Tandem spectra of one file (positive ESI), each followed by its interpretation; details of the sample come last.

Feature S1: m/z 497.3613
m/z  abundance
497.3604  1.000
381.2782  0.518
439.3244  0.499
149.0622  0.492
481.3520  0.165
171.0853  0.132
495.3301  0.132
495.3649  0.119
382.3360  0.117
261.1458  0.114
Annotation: Ranked ion formulas (unconfirmed): C27H49N2O6+ (score 0.16, explains 69%). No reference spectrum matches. RT = 481 s

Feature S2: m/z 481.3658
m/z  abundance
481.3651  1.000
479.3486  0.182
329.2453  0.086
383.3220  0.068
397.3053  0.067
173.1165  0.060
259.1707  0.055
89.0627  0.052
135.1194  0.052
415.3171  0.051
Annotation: Low-mass fragments fit 135.1194 C10H15+. No formula scored well. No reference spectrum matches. RT = 460 s

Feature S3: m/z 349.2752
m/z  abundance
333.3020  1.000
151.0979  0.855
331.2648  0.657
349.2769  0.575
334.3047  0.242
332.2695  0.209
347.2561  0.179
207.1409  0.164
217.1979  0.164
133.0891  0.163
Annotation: Neutral losses: H2O to 331.2648. No formula scored well. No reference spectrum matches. RT = 417 s

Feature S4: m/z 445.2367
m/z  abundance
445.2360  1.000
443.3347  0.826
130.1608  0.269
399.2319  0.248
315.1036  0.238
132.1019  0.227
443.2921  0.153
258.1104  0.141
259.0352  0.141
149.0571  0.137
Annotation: Neutral losses: CH2O2 to 399.2319. Low-mass fragments fit 130.1608 C8H20N+. No formula scored well. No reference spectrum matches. RT = 589 s

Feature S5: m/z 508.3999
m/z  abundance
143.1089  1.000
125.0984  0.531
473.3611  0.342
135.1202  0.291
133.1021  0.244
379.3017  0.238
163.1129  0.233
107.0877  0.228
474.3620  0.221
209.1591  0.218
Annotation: Neutral losses: H2O + NH3 to 473.3611. Low-mass fragments fit 107.0877 C8H11+. No formula scored well. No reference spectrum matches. RT = 445 s

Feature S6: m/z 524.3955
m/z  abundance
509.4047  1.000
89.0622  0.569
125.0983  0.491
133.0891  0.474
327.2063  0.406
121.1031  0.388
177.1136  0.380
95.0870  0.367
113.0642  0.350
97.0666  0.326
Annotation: Low-mass fragments fit 121.1031 C9H13+, 95.0870 C7H11+. No formula scored well. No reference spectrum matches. RT = 431 s

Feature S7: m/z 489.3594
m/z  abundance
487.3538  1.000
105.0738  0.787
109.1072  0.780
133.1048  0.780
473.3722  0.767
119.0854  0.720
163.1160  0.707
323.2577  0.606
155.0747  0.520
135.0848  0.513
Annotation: Tentative composition C30H49O5+. Some main peaks are unassigned, so the spectrum may be mixed. RT = 464 s

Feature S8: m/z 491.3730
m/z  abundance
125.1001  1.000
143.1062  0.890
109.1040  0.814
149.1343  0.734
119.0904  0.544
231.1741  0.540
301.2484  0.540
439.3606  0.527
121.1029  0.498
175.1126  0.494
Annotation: Tentative composition C30H51O5+. A better scan would help confirm this. RT = 457 s

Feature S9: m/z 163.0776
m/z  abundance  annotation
163.0778  1.000  precursor
105.0358  0.783  C7H5O+ loss of C3H6O
106.0401  0.214
87.0388  0.098
105.0567  0.088
93.0725  0.086
104.9650  0.024
Annotation: Tentative composition C10H11O2+. Possibly formed in the source. (p = 0.87). RT = 387 s

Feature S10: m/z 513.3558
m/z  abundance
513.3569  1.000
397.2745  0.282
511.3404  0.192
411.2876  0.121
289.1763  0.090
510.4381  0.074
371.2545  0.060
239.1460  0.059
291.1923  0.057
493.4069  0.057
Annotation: Ranked ion formulas (unconfirmed): C27H49N2O7+ (score 0.19, explains 74%). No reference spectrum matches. RT = 428 s

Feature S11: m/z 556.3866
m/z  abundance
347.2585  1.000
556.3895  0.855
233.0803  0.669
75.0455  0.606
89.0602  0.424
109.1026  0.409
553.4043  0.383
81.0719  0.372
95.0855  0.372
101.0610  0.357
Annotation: Low-mass fragments fit 109.1026 C8H13+, 89.0602 C4H9O2+, 81.0719 C6H9+, 75.0455 C3H7O2+. No formula scored well. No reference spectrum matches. RT = 456 s

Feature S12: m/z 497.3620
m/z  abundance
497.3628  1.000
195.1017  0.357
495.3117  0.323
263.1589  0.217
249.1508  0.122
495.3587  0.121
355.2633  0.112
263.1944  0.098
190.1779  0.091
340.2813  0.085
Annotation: No formula scored well. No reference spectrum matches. RT = 514 s

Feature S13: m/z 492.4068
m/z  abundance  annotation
143.1098  1.000
125.0980  0.806  C8H13O+
97.1053  0.341
107.0868  0.334  C8H11+
109.1016  0.256  C8H13+
257.2273  0.237  C19H29+
144.1138  0.205
147.1184  0.190  C11H15+
457.3691  0.171  C30H49O3+ loss of H2O + NH3
161.1334  0.166  C12H17+
Annotation: Ion C30H54NO4+, likely [M+NH4]+ of C30H50O4; structure open. A better scan would help confirm this. (p = 0.83). RT = 475 s

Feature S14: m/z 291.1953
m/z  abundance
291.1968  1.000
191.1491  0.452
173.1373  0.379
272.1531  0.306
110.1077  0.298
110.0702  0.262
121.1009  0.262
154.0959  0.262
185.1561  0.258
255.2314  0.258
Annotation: The ion is C16H28NaO3+. This ion alone may not settle the call. RT = 363 s

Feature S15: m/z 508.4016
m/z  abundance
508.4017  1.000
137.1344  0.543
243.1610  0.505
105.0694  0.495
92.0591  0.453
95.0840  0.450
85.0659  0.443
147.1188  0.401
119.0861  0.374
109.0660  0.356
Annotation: Tentative composition C30H54NO5+. RT = 489 s

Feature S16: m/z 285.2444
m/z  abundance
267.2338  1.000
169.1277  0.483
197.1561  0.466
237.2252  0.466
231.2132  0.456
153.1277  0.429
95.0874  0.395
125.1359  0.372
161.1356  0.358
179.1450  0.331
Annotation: Tentative composition C17H33O3+. RT = 373 s

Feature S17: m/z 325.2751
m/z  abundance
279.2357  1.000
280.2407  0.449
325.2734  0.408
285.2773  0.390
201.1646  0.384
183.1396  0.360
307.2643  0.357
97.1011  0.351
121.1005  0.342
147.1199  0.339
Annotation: Tentative composition C20H37O3+. RT = 449 s

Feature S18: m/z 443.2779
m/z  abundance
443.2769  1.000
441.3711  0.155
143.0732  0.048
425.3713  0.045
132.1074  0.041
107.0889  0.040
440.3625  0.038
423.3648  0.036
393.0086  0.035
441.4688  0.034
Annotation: No formula scored well. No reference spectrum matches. RT = 497 s

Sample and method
Organism or sample type: Homo sapiens
Instrument: maXis
Preparation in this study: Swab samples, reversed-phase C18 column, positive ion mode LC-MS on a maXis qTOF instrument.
Method: C18 column, positive mode, maXis
Material: swab, ear
Study: Surferbiome Morocco
Accession: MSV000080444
